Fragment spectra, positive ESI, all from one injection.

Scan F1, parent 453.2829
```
81.070 (4) C6H9+,
95.086 (4) C7H11+,
109.101 (4) C8H13+,
157.061 (4),
180.103 (4),
351.251 (14) C19H36NaO4+ (C4H6O3 lost),
352.255 (4),
375.252 (8) C21H36NaO4+ (C2H6O3 lost),
393.262 (12) C21H38NaO5+ (C2H4O2 lost),
453.283 (100) C23H42NaO7+ precursor
```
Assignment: Likely formula C23H42O7 ([M+Na]+, ion C23H42NaO7+). Retention 239 s.

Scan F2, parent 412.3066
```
81.070 (7) C6H9+,
95.086 (7) C7H11+,
107.086 (7) C8H11+,
147.117 (7) C11H15+,
228.106 (22),
323.238 (14) C23H31O+ (H11NO4 lost),
341.248 (100) C23H33O2+ (H9NO3 lost),
342.252 (27),
359.259 (35) C23H35O3+ (2 H2O + NH3 lost),
360.262 (10)
```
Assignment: Tentatively Norcholic acid, CC(CC(=O)O)C1CCC2C3C(O)CC4CC(O)CCC4(C)C3CC(O)C12C (C23H38O5, [M+NH4]+). Class: Steroids and steroid derivatives. Retention 239 s.
Candidates for C23H38O5 [M+NH4]+, with the chance of each: Norcholic acid, CC(CC(=O)O)C1CCC2C3C(O)CC4CC(O)CCC4(C)C3CC(O)C12C 52%; CC(CCC(=O)O)C1CCC2C1C(O)CC1C2C(O)CC2CC(O)CCC21C 8%; CC(CCC(=O)O)C1CCC2C3C(O)CC4CC(O)CCC4C3CC(O)C12C 5%; Noravicholic acid, CC(CC(=O)O)C1C(O)CC2C3C(O)CC4CC(O)CCC4(C)C3CCC21C 4%; CC(CCC(=O)O)C1C(O)CC2C1CCC1C2C(O)CC2CC(O)CCC21C 4%; none of these 27%

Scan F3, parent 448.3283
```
81.034 (27) C5H5O+,
81.070 (10) C6H9+,
93.070 (10) C7H9+,
121.065 (12) C8H9O+,
121.102 (10) C9H13+,
131.086 (10) C10H11+,
195.139 (100) C12H19O2+,
196.142 (14),
235.170 (33) C15H23O2+,
317.248 (18) C21H33O2+ (C2H13NO5 lost)
```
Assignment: Likely formula C23H42O7 ([M+NH4]+, ion C23H46NO7+). This ion alone may not settle the call. Retention 239 s.

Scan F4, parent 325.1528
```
69.070 (3) C5H9+,
81.070 (5) C6H9+,
93.070 (3) C7H9+,
95.086 (4) C7H11+,
97.065 (3) C6H9O+,
109.101 (4) C8H13+,
133.101 (3) C10H13+ (C7H9N2NaO3 lost),
289.180 (3),
291.195 (3),
325.152 (100) C17H22N2NaO3+ precursor
```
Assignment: Likely formula C17H22N2O3 ([M+Na]+, ion C17H22N2NaO3+). This ion alone may not settle the call. Retention 240 s.

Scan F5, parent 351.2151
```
81.034 (5) C5H5O+,
81.070 (6) C6H9+,
93.070 (4) C7H9+,
95.086 (8) C7H11+,
105.070 (5) C8H9+,
121.102 (5) C9H13+,
137.060 (5) C8H9O2+,
271.170 (6),
333.205 (5) C18H30NaO4+ (H2O lost),
351.215 (100) C18H32NaO5+ precursor
```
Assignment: Ion formula probably C18H32NaO5+. The call may need more than this one scan. Retention 240 s.

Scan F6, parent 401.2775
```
81.034 (8) C5H5O+,
81.070 (4) C6H9+,
93.070 (5) C7H9+,
95.086 (7) C7H11+,
105.070 (4) C8H9+,
107.050 (5) C7H7O+,
107.086 (6) C8H11+,
119.086 (4) C9H11+,
133.102 (4) C10H13+,
401.279 (100) C22H38N2NaO3+ precursor
```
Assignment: Ion formula probably C22H38N2NaO3+. A better scan would help confirm this. Retention 240 s.
Candidates for C22H38N2O3 [M+Na]+, with the chance of each: CC(C)NC(=O)C(C)C1CCC2(C)CCC(NC(=O)C3CC3)C(C)C2C1O 12%; CC(=O)NC1CCC2(C)CCC(C(C)C(=O)N3CCCCC3)C(O)C2C1C 10%; none of these 78%

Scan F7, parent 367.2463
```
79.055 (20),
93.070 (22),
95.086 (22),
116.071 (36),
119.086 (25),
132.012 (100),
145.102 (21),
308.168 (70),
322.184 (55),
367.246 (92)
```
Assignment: Low-mass fragments fit 145.102 C11H13+, 119.086 C9H11+, 116.071 C5H10NO2+, 95.086 C7H11+, 93.070 C7H9+, 79.055 C6H7+. Retention 240 s.

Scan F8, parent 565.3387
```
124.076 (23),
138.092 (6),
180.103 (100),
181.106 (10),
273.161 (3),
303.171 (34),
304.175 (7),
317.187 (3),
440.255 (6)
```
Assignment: Low-mass fragments fit 138.092 C8H12NO+, 124.076 C7H10NO+. Retention 241 s.

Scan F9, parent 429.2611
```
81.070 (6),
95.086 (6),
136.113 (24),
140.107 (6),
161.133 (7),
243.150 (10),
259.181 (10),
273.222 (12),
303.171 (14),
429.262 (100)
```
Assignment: Ion formula probably C24H38NaO5+. A better scan would help confirm this. Retention 241 s.

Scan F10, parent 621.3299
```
299.140 (67) C17H19N2O3+,
301.155 (55) C17H21N2O3+,
333.184 (32) C21H23N3O+•,
346.192 (50) C22H24N3O+,
348.208 (59) C22H26N3O+,
392.198 (24) C23H26N3O3+,
406.213 (34) C24H28N3O3+,
464.219 (100) C26H30N3O5+ (C8H15NO2 lost),
465.225 (74),
589.304 (29) C33H41N4O6+ (CH4O lost)
```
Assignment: Likely formula C34H44N4O7 ([M+H]+, ion C34H45N4O7+). Retention 241 s.

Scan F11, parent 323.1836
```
81.070 (2) C6H9+,
93.070 (2) C7H9+,
95.086 (2) C7H11+,
107.086 (2) C8H11+,
109.102 (2) C8H13+,
121.102 (2) C9H13+,
135.117 (2) C10H15+ (C6H13NaO5 lost),
168.102 (2),
237.040 (2),
323.184 (100) C16H28NaO5+ precursor
```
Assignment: Likely formula C16H28O5 ([M+Na]+, ion C16H28NaO5+). This ion alone may not settle the call. Retention 242 s.

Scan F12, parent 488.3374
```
70.066 (29) C4H8N+,
81.070 (31) C6H9+,
95.086 (26) C7H11+,
109.101 (34) C8H13+,
161.133 (51) C12H17+,
180.103 (36) C10H14NO2+,
271.206 (49) C19H27O+,
381.280 (32) C26H37O2+ (C3H9NO3 lost),
428.317 (100) C27H42NO3+ (C2H4O2 lost),
488.338 (56) C29H46NO5+ precursor
```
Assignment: Ion formula probably C29H46NO5+. Retention 242 s.

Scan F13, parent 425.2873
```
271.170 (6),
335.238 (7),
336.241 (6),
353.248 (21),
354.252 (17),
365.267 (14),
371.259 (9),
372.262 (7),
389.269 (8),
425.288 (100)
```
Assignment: Ion formula probably C22H42NaO6+. A better scan would help confirm this. Retention 242 s.

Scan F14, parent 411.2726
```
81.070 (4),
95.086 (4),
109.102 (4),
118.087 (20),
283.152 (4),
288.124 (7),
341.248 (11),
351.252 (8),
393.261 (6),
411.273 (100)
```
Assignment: Neutral losses: H2O to 393.261, C2H4O2 to 351.252. Low-mass fragments fit 118.087 C5H12NO2+, 109.102 C8H13+, 95.086 C7H11+, 81.070 C6H9+. Retention 242 s.

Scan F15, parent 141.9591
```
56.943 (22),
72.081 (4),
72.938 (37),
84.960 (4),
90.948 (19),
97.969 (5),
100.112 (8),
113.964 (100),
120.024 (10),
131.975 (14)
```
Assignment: Likely inorganic or metal-containing ion. Retention 243 s.

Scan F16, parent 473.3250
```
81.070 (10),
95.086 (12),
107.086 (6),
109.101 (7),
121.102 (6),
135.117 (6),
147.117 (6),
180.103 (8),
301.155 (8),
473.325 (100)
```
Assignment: Low-mass fragments fit 147.117 C11H15+, 135.117 C10H15+, 121.102 C9H13+, 109.101 C8H13+, 107.086 C8H11+, 95.086 C7H11+, 81.070 C6H9+. Retention 244 s.

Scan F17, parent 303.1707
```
86.097 (60) C5H12N+,
112.076 (26) C6H10NO+ (C11H13NO2 lost),
123.044 (27) C7H7O2+ (C10H16N2O lost),
124.076 (13) C7H10NO+ (C10H13NO2 lost),
166.087 (12) C9H12NO2+ (C8H11NO lost),
180.103 (83) C10H14NO2+ (C7H9NO lost),
243.150 (87) C15H19N2O+ (C2H4O2 lost),
245.129 (12) C14H17N2O2+ (C3H6O lost),
287.140 (21) C16H19N2O3+ (CH4 lost),
303.170 (100) C17H23N2O3+ precursor
```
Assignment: Ion formula C17H23N2O3+; adduct and structure open. A better scan would help confirm this. Retention 244 s.

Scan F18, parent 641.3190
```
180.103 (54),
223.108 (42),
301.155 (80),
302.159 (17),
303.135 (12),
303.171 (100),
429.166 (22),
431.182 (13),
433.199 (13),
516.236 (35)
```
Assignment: No annotation. Retention 244 s.

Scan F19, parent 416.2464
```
81.070 (11) C6H9+,
109.102 (9) C8H13+,
121.102 (8) C9H13+,
184.116 (17) C10H18NS+,
216.106 (20) C10H18NO2S+,
230.121 (100) C11H20NO2S+ (C10H18O3 lost),
231.125 (16),
242.121 (28) C12H20NO2S+ (C9H18O3 lost),
288.127 (32) C13H22NO4S+ (C8H16O lost),
311.137 (23)
```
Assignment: Ion formula probably C21H38NO5S+. A better scan would help confirm this. Retention 245 s.

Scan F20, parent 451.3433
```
81.070 (51) C6H9+,
95.086 (51) C7H11+,
109.102 (46) C8H13+,
121.101 (34) C9H13+,
133.102 (38) C10H13+,
263.180 (38),
305.227 (33),
323.238 (60),
341.248 (100),
359.259 (48)
```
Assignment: Likely formula C27H46O5 ([M+H]+, ion C27H47O5+). This ion alone may not settle the call. Retention 247 s.

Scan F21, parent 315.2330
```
81.034 (40) C5H5O+,
81.070 (32) C6H9+,
93.070 (22) C7H9+,
95.050 (25) C6H7O+,
95.086 (35) C7H11+,
107.050 (49) C7H7O+,
109.102 (25) C8H13+,
133.102 (34) C10H13+ (C11H18O2 lost),
257.165 (100),
315.233 (38) C21H31O2+ precursor
```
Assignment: Ion formula C21H31O2+; adduct and structure open. Retention 248 s.

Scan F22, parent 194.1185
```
80.050 (9) C5H6N+ (C6H10O2 lost),
82.065 (19) C5H8N+ (C6H8O2 lost),
94.065 (31) C6H8N+ (C5H8O2 lost),
110.060 (13) C6H8NO+ (C5H8O lost),
135.045 (6) C8H7O2+ (C3H9N lost),
138.056 (100) C7H8NO2+ (C4H8 lost),
139.059 (7),
148.113 (49) C10H14N+ (CH2O2 lost),
149.116 (6),
194.118 (51) C11H16NO2+ precursor
```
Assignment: Likely formula C11H15NO2 ([M+H]+, ion C11H16NO2+). Retention 248 s.

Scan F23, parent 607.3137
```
108.081 (14) C7H10N+,
150.092 (17) C9H12NO+,
166.087 (13) C9H12NO2+,
168.102 (75) C9H14NO2+,
180.103 (29) C10H14NO2+,
229.134 (22) C14H17N2O+,
271.145 (12) C16H19N2O2+,
289.155 (100) C16H21N2O3+,
290.159 (21),
293.187 (35) C16H25N2O3+
```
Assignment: Likely formula C33H42N4O7 ([M+H]+, ion C33H43N4O7+). Class: Tetrapyrroles and derivatives. Retention 249 s.
Candidates for C33H42N4O7 [M+H]+, with the chance of each: CC=C1C(=O)NC(Cc2[nH]c(Cc3[nH]c(C=C4NC(=O)C(C)C4CC)c(C)c3CCC(=O)O)c(CCC(=O)O)c2C)C1=CO 9%; C=CC1=C(C)C(Cc2[nH]c(Cc3[nH]c(CC4NC(=O)C(C)=C4C(C)O)c(C)c3CCC(=O)O)c(CCC(=O)O)c2C)NC1=O (in silico) 4%; C=CC1=C(C)C(Cc2[nH]c(Cc3[nH]c(CC4NC(=O)C(C)=C4CCO)c(C)c3CCC(=O)O)c(CCC(=O)O)c2C)NC1=O (in silico) 3%; none of these 84%

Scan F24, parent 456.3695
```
95.086 (12) C7H11+,
111.081 (11) C7H11O+,
129.092 (36) C7H13O2+,
145.102 (12) C11H13+,
253.196 (14),
349.290 (16),
367.300 (20) C26H39O+ (H11NO4 lost),
385.311 (100) C26H41O2+ (H9NO3 lost),
386.314 (31),
403.322 (32) C26H43O3+ (2 H2O + NH3 lost)
```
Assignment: [M+NH4]+ of C26H46O5; a weak lead is CC(O)C(O)CCC(C)C1CCC2C3C(O)CC4CC(O)CCC4(C)C3CC(O)C12C or something close to it. Class: Steroids and steroid derivatives. Retention 249 s.
Candidates for C26H46O5 [M+NH4]+, with the chance of each: CC(O)C(O)CCC(C)C1CCC2C3C(O)CC4CC(O)CCC4(C)C3CC(O)C12C 22%; CC(CCC(O)CCO)C1CCC2C3C(O)CC4CC(O)CCC4(C)C3CC(O)C12C 13%; none of these 65%

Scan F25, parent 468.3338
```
145.102 (12) C11H13+,
253.196 (100) C19H25+,
254.202 (33),
271.206 (55),
272.210 (12),
305.227 (12) C23H29+ (C3H17NO6 lost),
379.264 (60) C26H35O2+ (H11NO4 lost),
380.267 (18),
397.275 (33) C26H37O3+ (H9NO3 lost),
415.285 (15) C26H39O4+ (2 H2O + NH3 lost)
```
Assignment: Likely formula C26H42O6 ([M+NH4]+, ion C26H46NO6+). Retention 250 s.

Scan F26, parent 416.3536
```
135.118 (7) C10H15+,
159.117 (6) C12H15+,
161.133 (11) C12H17+,
230.121 (15),
255.211 (9) C19H27+ (C8H19NO2 lost),
273.222 (7) C19H29O+ (C8H17NO lost),
294.137 (14),
377.137 (9),
398.343 (10) C27H44NO+ (H2O lost),
416.353 (100) C27H46NO2+ precursor
```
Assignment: Ion formula C27H46NO2+; adduct and structure open. Retention 250 s.

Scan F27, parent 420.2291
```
124.076 (3),
130.066 (36) C9H8N+,
131.069 (3),
166.087 (65) C9H12NO2+,
167.090 (7),
180.102 (20) C10H14NO2+,
291.171 (12) C16H23N2O3+ (C9H7N lost),
295.145 (100) C18H19N2O2+ (C7H11NO lost),
296.148 (20),
303.171 (6) C17H23N2O3+ (C8H7N lost)
```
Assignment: Ion formula probably C25H30N3O3+. Retention 250 s.

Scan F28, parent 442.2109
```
130.066 (9) C9H8N+,
146.058 (9) C7H9NNaO+,
188.069 (24) C9H11NNaO2+,
189.077 (8) C9H12NNaO2+•,
202.085 (58) C10H13NNaO2+,
313.153 (26) C16H22N2NaO3+ (C9H7N lost),
317.127 (47) C18H18N2NaO2+ (C7H11NO lost),
318.131 (11),
325.153 (23) C17H22N2NaO3+ (C8H7N lost),
442.211 (100) C25H29N3NaO3+ precursor
```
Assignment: Likely formula C25H29N3O3 ([M+Na]+, ion C25H29N3NaO3+). Retention 250 s.

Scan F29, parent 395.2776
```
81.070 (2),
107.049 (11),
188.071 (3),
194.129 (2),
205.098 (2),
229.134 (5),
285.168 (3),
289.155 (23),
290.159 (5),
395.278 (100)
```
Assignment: Low-mass fragments fit 107.049 C7H7O+, 81.070 C6H9+. Retention 250 s.

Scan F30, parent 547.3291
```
55.055 (5) C4H7+,
83.086 (6) C6H11+,
126.092 (5) C7H12NO+,
180.103 (9) C10H14NO2+,
255.150 (100) C16H19N2O+,
256.153 (17),
271.145 (5) C16H19N2O2+,
422.245 (79) C25H32N3O3+ (C7H11NO lost),
423.248 (28),
547.329 (19) C32H43N4O4+ precursor
```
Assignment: Likely formula C32H42N4O4 ([M+H]+, ion C32H43N4O4+). Class: Tetrapyrroles and derivatives. Retention 251 s.

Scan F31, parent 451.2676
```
69.070 (8) C5H9+,
81.070 (14) C6H9+,
85.065 (11) C5H9O+,
95.086 (13) C7H11+,
107.086 (10) C8H11+,
109.102 (10) C8H13+,
119.086 (8) C9H11+,
133.102 (13) C10H13+,
349.236 (9) C19H34NaO4+ (C4H6O3 lost),
451.268 (100) C23H40NaO7+ precursor
```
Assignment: Ion formula probably C23H40NaO7+. This ion alone may not settle the call. Retention 251 s.

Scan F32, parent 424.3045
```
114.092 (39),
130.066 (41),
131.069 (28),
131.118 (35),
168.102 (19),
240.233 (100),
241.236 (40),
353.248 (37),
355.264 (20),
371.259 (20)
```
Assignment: Low-mass fragments fit 131.118 C6H15N2O+, 130.066 C9H8N+, 114.092 C6H12NO+. Retention 252 s.

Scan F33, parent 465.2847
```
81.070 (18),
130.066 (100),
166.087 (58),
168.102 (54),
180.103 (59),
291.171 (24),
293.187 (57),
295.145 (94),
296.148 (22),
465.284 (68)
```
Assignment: Low-mass fragments fit 166.087 C9H12NO2+, 130.066 C9H8N+, 81.070 C6H9+. Retention 252 s.

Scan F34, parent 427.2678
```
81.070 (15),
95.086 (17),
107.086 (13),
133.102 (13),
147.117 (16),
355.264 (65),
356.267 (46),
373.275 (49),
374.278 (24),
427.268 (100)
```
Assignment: Ion formula probably C21H40NaO7+. This ion alone may not settle the call. Retention 253 s.

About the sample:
Source: Homo sapiens
Mass spectrometer: Q Exactive
Study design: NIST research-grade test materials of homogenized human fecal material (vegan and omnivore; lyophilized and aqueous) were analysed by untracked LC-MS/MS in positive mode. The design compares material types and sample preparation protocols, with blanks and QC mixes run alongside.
Treatment: omnivore diet
Material form: lyophilized
Material: feces
Extract: methanol-water (1:1)
Method: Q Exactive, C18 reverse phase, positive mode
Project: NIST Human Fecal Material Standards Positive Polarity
